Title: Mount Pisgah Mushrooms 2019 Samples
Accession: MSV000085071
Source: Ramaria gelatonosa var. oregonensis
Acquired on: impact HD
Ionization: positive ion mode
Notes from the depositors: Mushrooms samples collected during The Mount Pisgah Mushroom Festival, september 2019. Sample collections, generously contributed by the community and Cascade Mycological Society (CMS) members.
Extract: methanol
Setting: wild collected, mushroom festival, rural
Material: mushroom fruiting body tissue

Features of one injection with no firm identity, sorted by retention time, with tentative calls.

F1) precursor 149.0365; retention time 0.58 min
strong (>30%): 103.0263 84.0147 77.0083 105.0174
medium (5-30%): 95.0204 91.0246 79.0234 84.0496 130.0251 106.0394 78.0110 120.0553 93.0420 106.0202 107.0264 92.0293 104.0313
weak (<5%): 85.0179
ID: Formula: undetermined. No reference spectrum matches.

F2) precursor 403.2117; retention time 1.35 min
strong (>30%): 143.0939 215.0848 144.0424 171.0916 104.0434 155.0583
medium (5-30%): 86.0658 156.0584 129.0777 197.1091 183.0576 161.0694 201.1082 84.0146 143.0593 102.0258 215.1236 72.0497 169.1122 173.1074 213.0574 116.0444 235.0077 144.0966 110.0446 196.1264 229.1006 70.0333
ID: Fragments with one fitting formula: 173.1074 C11H13N2+, 171.0916 C11H11N2+. Formula: undetermined. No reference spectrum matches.

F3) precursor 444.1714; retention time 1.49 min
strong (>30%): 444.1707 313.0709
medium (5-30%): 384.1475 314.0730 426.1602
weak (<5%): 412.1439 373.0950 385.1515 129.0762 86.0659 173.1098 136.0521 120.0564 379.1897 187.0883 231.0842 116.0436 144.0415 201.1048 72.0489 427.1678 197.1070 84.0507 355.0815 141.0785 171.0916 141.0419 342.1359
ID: Losses from the precursor: H2O to 426.1602, CH4O to 412.1439. Formula: undetermined. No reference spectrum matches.

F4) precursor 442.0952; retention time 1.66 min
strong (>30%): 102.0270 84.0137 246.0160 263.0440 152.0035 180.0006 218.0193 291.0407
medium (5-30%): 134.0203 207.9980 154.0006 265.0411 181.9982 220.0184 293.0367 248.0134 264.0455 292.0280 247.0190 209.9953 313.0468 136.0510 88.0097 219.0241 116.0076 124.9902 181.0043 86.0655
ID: Formula: undetermined. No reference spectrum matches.

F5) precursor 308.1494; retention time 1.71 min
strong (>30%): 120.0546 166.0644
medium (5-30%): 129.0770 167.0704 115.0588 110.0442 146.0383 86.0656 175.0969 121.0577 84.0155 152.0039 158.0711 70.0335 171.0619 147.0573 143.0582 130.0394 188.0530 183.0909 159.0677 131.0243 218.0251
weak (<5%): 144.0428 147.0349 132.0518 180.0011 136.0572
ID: Fragments with one fitting formula: 158.0711 C9H8N3+, 130.0394 C7H4N3+. Formula: undetermined. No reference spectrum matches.

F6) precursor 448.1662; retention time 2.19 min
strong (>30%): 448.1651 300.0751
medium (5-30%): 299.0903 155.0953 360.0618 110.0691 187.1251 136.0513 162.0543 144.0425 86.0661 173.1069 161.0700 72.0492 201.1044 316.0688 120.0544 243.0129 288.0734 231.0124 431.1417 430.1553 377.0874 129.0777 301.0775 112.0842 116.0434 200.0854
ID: Losses from the precursor: H2O to 430.1553. Fragments with one fitting formula: 173.1069 C11H13N2+. Formula: undetermined. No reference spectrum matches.

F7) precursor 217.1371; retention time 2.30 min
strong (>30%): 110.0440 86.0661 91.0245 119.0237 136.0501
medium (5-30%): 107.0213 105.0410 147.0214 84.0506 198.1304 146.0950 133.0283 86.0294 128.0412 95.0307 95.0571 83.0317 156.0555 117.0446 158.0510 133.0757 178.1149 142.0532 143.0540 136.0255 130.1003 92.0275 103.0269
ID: Formula: undetermined. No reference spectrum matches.

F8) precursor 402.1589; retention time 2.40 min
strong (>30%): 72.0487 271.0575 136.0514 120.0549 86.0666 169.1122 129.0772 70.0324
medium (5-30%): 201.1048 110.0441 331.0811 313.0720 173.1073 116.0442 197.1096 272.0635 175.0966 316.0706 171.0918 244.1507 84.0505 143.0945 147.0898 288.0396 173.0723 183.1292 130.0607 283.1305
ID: Fragments with one fitting formula: 173.1073 C11H13N2+, 171.0918 C11H11N2+, 120.0549 C6H6N3+. Formula: undetermined. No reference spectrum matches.
